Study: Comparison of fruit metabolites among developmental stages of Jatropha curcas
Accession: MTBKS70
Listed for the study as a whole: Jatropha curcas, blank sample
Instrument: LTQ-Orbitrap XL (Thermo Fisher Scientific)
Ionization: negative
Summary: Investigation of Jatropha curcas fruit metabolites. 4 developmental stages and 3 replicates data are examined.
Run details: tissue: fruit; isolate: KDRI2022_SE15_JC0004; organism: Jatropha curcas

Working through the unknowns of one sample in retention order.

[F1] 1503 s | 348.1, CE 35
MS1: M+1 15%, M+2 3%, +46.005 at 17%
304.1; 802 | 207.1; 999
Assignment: Tentatively Ampicillin, CC1(C)SC2C(NC(=O)C(N)c3ccccc3)C(=O)N2C1C(=O)O or a related isomer (C16H19N3O4S, [M-H]-). (p = 0.64).
Ranked candidates for C16H19N3O4S [M-H]-: Ampicillin, CC1(C)SC2C(NC(=O)C(N)c3ccccc3)C(=O)N2C1C(=O)O, p=0.49; Penicillin T, CC1(C)SC2C(NC(=O)Cc3ccc(N)cc3)C(=O)N2C1C(=O)O, p=0.05; none of these, p=0.46

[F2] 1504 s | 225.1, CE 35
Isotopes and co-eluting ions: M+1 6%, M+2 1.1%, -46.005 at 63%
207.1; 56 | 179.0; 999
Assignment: Tentative composition C7H13O8-. A better scan would help confirm this.

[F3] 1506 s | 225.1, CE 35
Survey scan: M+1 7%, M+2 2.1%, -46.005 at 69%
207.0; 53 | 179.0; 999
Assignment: Tentative composition C7H13O8-. A better scan would help confirm this.

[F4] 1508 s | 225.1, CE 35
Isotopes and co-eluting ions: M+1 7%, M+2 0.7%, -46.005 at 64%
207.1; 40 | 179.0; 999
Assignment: Tentative composition C7H13O8-. A better scan would help confirm this.

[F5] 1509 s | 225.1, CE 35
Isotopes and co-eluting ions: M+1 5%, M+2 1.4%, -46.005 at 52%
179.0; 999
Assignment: Tentative composition C7H13O8-. A better scan would help confirm this.

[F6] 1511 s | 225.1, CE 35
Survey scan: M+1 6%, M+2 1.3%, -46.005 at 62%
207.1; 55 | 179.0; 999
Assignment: Tentative composition C7H13O8-. A better scan would help confirm this.

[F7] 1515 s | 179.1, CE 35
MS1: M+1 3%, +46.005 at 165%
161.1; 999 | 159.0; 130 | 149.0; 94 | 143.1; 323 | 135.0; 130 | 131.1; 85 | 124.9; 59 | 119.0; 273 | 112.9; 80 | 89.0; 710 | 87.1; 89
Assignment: Tentative composition C6H11O6-. A better scan would help confirm this.

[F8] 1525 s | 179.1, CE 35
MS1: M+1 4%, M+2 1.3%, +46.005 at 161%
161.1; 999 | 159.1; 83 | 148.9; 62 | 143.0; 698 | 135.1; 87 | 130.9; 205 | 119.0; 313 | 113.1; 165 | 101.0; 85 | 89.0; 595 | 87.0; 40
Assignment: Tentative composition C6H11O6-. Another ion of the same compound would help confirm this.

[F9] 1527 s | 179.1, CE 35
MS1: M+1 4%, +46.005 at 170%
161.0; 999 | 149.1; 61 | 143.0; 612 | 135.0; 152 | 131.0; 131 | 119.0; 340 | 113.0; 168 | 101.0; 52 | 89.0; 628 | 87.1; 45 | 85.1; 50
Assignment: Tentative composition C6H11O6-. Another ion of the same compound would help confirm this.

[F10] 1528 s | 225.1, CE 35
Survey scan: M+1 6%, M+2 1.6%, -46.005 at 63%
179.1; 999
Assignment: Tentative composition C7H13O8-.

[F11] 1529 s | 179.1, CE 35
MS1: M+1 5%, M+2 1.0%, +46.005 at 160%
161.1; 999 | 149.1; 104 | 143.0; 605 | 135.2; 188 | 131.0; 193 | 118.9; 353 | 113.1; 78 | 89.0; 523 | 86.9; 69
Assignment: Tentative composition C6H11O6-. Another ion of the same compound would help confirm this.

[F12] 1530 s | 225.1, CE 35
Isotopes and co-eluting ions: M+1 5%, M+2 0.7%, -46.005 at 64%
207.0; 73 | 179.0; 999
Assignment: Tentative composition C7H13O8-. A better scan would help confirm this.

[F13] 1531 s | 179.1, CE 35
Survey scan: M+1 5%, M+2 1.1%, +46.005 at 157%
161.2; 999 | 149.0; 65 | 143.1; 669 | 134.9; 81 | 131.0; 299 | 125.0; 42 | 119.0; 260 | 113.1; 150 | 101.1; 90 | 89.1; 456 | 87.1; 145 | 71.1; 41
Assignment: Tentative composition C6H11O6-. Another ion of the same compound would help confirm this.

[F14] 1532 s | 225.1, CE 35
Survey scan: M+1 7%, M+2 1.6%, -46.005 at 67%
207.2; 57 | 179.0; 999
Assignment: Tentative composition C7H13O8-. A better scan would help confirm this.

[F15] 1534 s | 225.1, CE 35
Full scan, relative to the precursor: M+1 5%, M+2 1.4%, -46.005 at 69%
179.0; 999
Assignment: Tentative composition C7H13O8-. A better scan would help confirm this.

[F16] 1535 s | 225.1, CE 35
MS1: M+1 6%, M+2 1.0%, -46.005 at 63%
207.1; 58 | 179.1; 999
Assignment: Tentative composition C7H13O8-. A better scan would help confirm this.

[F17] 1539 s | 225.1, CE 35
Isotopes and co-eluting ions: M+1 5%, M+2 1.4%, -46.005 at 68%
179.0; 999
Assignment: Tentative composition C7H13O8-. A better scan would help confirm this.

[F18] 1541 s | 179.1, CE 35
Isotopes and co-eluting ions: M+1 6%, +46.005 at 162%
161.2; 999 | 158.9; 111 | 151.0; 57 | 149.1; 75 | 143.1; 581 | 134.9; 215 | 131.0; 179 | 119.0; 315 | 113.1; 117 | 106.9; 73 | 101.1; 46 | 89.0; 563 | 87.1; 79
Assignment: Tentative composition C6H11O6-. Another ion of the same compound would help confirm this.

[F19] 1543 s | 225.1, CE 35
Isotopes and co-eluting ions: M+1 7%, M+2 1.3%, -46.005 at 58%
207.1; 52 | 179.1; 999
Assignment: Tentative composition C7H13O8-. A better scan would help confirm this.

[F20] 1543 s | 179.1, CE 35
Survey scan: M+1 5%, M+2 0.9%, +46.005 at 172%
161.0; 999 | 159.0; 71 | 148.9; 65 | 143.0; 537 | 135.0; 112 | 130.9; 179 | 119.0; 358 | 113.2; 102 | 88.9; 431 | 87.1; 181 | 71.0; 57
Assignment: Tentative composition C6H11O6-. Another ion of the same compound would help confirm this.

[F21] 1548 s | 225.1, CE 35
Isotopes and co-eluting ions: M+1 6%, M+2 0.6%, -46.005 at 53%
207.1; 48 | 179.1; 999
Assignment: Tentative composition C7H13O8-. A better scan would help confirm this.

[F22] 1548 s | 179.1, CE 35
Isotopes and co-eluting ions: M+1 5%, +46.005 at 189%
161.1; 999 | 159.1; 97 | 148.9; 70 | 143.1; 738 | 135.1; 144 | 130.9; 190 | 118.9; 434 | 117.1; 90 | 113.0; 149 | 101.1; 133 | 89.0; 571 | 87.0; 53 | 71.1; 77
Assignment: Tentative composition C6H11O6-. Another ion of the same compound would help confirm this.

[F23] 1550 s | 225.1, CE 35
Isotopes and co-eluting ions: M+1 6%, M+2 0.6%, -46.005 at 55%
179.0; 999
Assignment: Tentative composition C7H13O8-. A better scan would help confirm this.

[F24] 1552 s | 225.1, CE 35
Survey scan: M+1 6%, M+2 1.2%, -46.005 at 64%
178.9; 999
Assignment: Tentative composition C7H13O8-.

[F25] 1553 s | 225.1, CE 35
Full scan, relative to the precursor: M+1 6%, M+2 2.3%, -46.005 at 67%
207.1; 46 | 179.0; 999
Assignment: Tentative composition C7H13O8-.

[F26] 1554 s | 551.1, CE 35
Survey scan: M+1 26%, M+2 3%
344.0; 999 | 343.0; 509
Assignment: Likely inorganic or metal-containing ion. (p = 0.65)

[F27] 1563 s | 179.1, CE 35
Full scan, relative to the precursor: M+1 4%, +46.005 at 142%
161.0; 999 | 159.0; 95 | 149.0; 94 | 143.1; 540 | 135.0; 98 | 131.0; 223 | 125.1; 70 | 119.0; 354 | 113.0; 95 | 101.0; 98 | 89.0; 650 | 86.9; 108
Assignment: Tentative composition C6H11O6-. Another ion of the same compound would help confirm this.

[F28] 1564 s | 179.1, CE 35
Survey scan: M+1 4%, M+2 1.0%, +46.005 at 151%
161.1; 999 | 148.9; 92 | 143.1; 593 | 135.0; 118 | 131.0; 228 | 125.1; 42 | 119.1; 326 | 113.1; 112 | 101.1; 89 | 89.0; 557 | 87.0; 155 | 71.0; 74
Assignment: Tentative composition C6H11O6-. Another ion of the same compound would help confirm this.

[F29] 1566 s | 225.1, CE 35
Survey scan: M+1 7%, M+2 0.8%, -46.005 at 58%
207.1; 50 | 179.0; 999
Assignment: Tentative composition C7H13O8-. A better scan would help confirm this. (p = 0.83)
